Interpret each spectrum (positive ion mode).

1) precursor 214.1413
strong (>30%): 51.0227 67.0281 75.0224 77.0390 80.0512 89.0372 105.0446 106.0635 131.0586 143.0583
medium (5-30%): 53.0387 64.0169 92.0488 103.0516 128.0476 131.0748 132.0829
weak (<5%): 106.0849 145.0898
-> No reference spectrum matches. No confident formula. It comes off at 14.1 min.

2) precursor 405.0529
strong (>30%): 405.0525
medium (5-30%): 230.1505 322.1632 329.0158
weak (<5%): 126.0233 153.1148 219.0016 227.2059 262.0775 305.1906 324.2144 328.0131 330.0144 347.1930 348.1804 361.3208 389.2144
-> Tentative composition C24H18ClS2+. This scan alone may not settle the call. It comes off at 14.1 min.

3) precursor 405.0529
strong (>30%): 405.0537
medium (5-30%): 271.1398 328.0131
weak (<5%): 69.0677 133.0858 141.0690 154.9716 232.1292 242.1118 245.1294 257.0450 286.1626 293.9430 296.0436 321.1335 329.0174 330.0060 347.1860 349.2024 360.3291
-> Tentative composition C24H18ClS2+. This scan alone may not settle the call. It comes off at 14.1 min.

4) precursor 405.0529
strong (>30%): 184.0320 185.0421 [C12H9S+] 219.0024 [C12H8ClS+] 221.0005 328.0171
medium (5-30%): 55.0542 [C4H7+] 108.0023 [C6H4S+•] 145.0767 152.0599 183.0268 [C12H7S+] 188.0910 221.0408 [C15H9S+] 224.1156 228.0956 250.9710 262.0734 264.0758 269.2126 283.1210 319.1640 329.0139 330.0079
-> Ion C24H18ClS2+, likely [M]+ of C24H18ClS2; structure open. It comes off at 14.1 min.
Ranked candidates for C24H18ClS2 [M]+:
(4-chlorophenyl)-phenyl-(4-phenylsulfanylphenyl)sulfanium, Clc1ccc([S+](c2ccccc2)c2ccc(Sc3ccccc3)cc2)cc1 (0.07)
Clc1cc([S+](c2ccccc2)c2ccccc2)ccc1Sc1ccccc1 (in silico) (0.03)
something else (0.90)

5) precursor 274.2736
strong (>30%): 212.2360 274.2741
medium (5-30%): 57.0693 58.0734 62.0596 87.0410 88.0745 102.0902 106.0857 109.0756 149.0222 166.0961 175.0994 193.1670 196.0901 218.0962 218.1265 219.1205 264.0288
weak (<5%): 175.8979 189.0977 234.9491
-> Tentative composition C16H36NO2+. It comes off at 14.1 min.

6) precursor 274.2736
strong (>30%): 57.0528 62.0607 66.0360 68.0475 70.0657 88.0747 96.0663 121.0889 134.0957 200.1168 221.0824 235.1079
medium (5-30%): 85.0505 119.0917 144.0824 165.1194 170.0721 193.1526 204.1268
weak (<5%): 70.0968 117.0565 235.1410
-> Tentative composition C16H36NO2+. Some main peaks are unassigned, so the spectrum may be mixed. It comes off at 14.1 min.

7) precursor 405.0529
strong (>30%): 405.0518 [C24H18ClS2+ precursor]
medium (5-30%): 69.0704 [C5H9+] 186.0472 295.0310 328.0135 [C18H13ClS2+•] 375.1882
weak (<5%): 99.0789 218.9997 230.2325 250.9745 [C12H8ClS2+] 296.0432 [C18H13ClS+•] 312.1622 321.1525 330.0117 330.8462 351.1801 363.1781 367.2283
-> Tentative composition C24H18ClS2+. This scan alone may not settle the call. It comes off at 14.1 min.

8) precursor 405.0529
strong (>30%): 184.0343 [C12H8S+•] 185.0422 [C12H9S+] 219.0035 [C12H8ClS+] 220.9994 328.0132 [C18H13ClS2+•] 329.0158
medium (5-30%): 69.0679 74.0140 142.0740 152.0630 156.0320 186.0473 188.9358 220.0021 240.1016 250.9709 259.0549 260.0633 262.0821 [C18H14S+•] 294.0503 330.0122 405.0512 [C24H18ClS2+ precursor]
-> Ion C24H18ClS2+, likely [M]+ of C24H18ClS2; structure open. It comes off at 14.1 min.
Ranked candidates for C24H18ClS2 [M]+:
(4-chlorophenyl)-phenyl-(4-phenylsulfanylphenyl)sulfanium, Clc1ccc([S+](c2ccccc2)c2ccc(Sc3ccccc3)cc2)cc1 (0.07)
Clc1cc([S+](c2ccccc2)c2ccccc2)ccc1Sc1ccccc1 (in silico) (0.03)
something else (0.90)

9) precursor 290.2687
strong (>30%): 57.0700 [C4H9+] 74.0590 [C3H8NO+] 88.0751 [C4H10NO+]
medium (5-30%): 56.0494 [C3H6N+] 57.0545 58.0738 71.0867 73.0281 [C3H5O2+] 83.0603 89.0787 90.0551 [C3H8NO2+] 105.0684 107.0700 [C4H11O3+] 118.0854 [C5H12NO2+] 199.0701 213.1362 237.1380 243.2499 249.0997
weak (<5%): 54.0332 [C3H4N+] 72.0799 276.1379
-> Ion C16H36NO3+, likely [M+H]+ of C16H35NO3; structure open. It comes off at 14.1 min.

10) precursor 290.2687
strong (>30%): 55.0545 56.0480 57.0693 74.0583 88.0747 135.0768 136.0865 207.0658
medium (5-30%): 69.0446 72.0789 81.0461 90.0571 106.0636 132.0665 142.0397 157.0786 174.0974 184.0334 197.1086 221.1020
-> Ion C16H36NO3+, likely [M+H]+ of C16H35NO3; structure open. Some main peaks are unassigned, so the spectrum may be mixed. It comes off at 14.1 min.

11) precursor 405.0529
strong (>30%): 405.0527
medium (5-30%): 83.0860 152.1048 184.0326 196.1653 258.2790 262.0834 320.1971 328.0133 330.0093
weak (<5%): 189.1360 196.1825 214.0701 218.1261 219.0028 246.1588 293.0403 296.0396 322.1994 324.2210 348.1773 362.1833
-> Tentative composition C24H18ClS2+. This scan alone may not settle the call. It comes off at 14.1 min.

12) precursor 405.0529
strong (>30%): 185.0416 [C12H9S+] 219.0012 328.0143 [C18H13ClS2+•]
medium (5-30%): 55.0548 [C4H7+] 133.0532 133.0748 152.0599 184.0335 [C12H8S+•] 186.0446 186.1095 214.9953 220.9964 229.0997 260.0643 [C18H12S+•] 261.0720 [C18H13S+] 262.0785 262.2524 296.0383 298.0346 311.1164 329.0107 330.0099
-> Ion C24H18ClS2+, likely [M]+ of C24H18ClS2; structure open. It comes off at 14.1 min.
Ranked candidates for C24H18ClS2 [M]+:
(4-chlorophenyl)-phenyl-(4-phenylsulfanylphenyl)sulfanium, Clc1ccc([S+](c2ccccc2)c2ccc(Sc3ccccc3)cc2)cc1 (0.07)
Clc1cc([S+](c2ccccc2)c2ccccc2)ccc1Sc1ccccc1 (in silico) (0.03)
something else (0.90)

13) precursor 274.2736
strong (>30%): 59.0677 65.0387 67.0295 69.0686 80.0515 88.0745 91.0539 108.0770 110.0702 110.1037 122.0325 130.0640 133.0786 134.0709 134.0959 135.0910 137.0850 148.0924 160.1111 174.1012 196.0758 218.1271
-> Tentative composition C16H36NO2+. Some main peaks are unassigned, so the spectrum may be mixed. It comes off at 14.1 min.

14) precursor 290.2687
strong (>30%): 56.0497 [C3H6N+] 88.0751 [C4H10NO+]
medium (5-30%): 58.0662 60.0435 [C2H6NO+] 64.9795 68.0496 [C4H6N+] 72.0883 74.0601 [C3H8NO+] 94.0659 [C6H8N+] 107.0861 [C8H11+] 109.1020 [C8H13+] 125.0800 136.1108 145.0777 150.1034 151.1221 158.0829 184.0334 196.0855 198.2211 [C13H28N+ (loss of C3H8O3)] 214.1147 242.2458
-> Tentative composition C16H36NO3+. It comes off at 14.2 min.
Ranked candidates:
16-hydroxypalmitic acid, O=C(O)CCCCCCCCCCCCCCCO as [M+NH4]+ (0.30)
1-decoxy-3-[2-hydroxyethyl(methyl)amino]propan-2-ol, CCCCCCCCCCOCC(O)CN(C)CCO as [M+H]+ (0.04)
something else (0.66)

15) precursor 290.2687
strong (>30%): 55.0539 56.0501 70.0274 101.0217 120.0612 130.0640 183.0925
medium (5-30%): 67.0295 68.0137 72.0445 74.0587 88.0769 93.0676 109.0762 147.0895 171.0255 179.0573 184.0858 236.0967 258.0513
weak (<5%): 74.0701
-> The ion is C16H36NO3+. This scan alone may not settle the call. It comes off at 14.2 min.

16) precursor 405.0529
strong (>30%): 405.0544 [C24H18ClS2+ precursor]
medium (5-30%): 185.0424 [C12H9S+] 296.0391 328.0125 [C18H13ClS2+•] 329.0161 364.9089
weak (<5%): 184.0335 [C12H8S+•] 215.0932 242.1412 250.9745 [C12H8ClS2+] 262.0801 [C18H14S+•] 281.1567 282.1589 293.1534 294.0525 [C18H14S2+•] 306.1774 330.0152 334.1759 348.1825 361.2397 362.2314 365.1486
-> Ion C24H18ClS2+, likely [M]+ of C24H18ClS2; structure open. This scan alone may not settle the call. It comes off at 14.2 min.

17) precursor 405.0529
strong (>30%): 185.0415 [C12H9S+] 219.0019 [C12H8ClS+] 220.9997 328.0123
medium (5-30%): 80.0481 142.9720 [C6H4ClS+] 147.0663 152.0626 153.0649 173.1209 184.0335 [C12H8S+•] 186.0476 187.0363 197.0367 259.0555 261.0697 262.0822 264.0679 296.0341 324.1254 329.0168 330.0134
-> Ion C24H18ClS2+, likely [M]+ of C24H18ClS2; structure open. It comes off at 14.2 min.
Ranked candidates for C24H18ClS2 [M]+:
(4-chlorophenyl)-phenyl-(4-phenylsulfanylphenyl)sulfanium, Clc1ccc([S+](c2ccccc2)c2ccc(Sc3ccccc3)cc2)cc1 (0.07)
Clc1cc([S+](c2ccccc2)c2ccccc2)ccc1Sc1ccccc1 (in silico) (0.03)
something else (0.90)

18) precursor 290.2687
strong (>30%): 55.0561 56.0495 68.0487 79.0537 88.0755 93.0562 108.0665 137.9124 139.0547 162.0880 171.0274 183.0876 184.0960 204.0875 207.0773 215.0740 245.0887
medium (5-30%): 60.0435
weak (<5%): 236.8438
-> Tentative composition C16H36NO3+. Some main peaks are unassigned, so the spectrum may be mixed. It comes off at 14.2 min.

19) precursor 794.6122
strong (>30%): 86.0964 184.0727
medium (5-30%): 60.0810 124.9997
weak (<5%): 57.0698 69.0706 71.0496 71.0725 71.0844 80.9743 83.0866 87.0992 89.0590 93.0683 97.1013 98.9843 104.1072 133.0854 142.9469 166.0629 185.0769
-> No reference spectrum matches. No confident formula. Low-mass fragments fit 86.0964 C5H12N+, 60.0810 C3H10N+. It comes off at 14.2 min.

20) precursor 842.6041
strong (>30%): 783.5297 [C45H77NaO7P+ (loss of C3H9N)] 842.6027 [C48H86NNaO7P+ precursor]
medium (5-30%): 184.0731 784.5358
weak (<5%): 59.0480 81.0679 86.0953 205.1441 [C10H21O4+] 269.2829 [C18H37O+] 298.3448 328.2599 [C20H35NNaO+] 330.2377 519.6555 659.5339 660.5400 661.5439 707.2086 708.3999 778.5351 785.5375 786.5442 [C44H78NNaO7P+ (loss of C4H8)] 825.5216
-> Tentatively the lipid PC O-40:6 (C48H86NO7P, [M+Na]+). It comes off at 14.2 min.

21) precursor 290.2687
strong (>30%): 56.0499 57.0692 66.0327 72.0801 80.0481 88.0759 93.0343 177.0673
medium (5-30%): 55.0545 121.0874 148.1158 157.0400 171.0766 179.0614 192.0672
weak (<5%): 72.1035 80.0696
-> The ion is C16H36NO3+. It comes off at 14.2 min.

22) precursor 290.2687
strong (>30%): 242.2475 [C15H32NO+ (loss of CH4O2)] 290.2681 [C16H36NO3+ precursor]
medium (5-30%): 57.0698 [C4H9+] 58.0650 [C3H8N+] 68.0505 71.0863 [C5H11+] 84.0439 [C4H6NO+] 88.0652 88.0778 130.0624 131.0582 185.0889 210.1078 228.2280 237.1381 243.2513 274.1570
weak (<5%): 56.0516 188.1146 216.0027 243.2126
-> Tentative composition C16H36NO3+. It comes off at 14.2 min.
Ranked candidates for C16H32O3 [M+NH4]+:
hydroxyhexadecanoate, CCCCCCCCCCCCCCC(O)C(=O)O (0.11)
something else (0.89)

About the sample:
Sample origin: Tunicata
MS platform: 6545 Q-TOF LC/MS
Preparation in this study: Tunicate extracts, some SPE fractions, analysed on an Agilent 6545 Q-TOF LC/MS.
Method: Agilent 6545 Q-TOF LC/MS
Material: tunicate
Title: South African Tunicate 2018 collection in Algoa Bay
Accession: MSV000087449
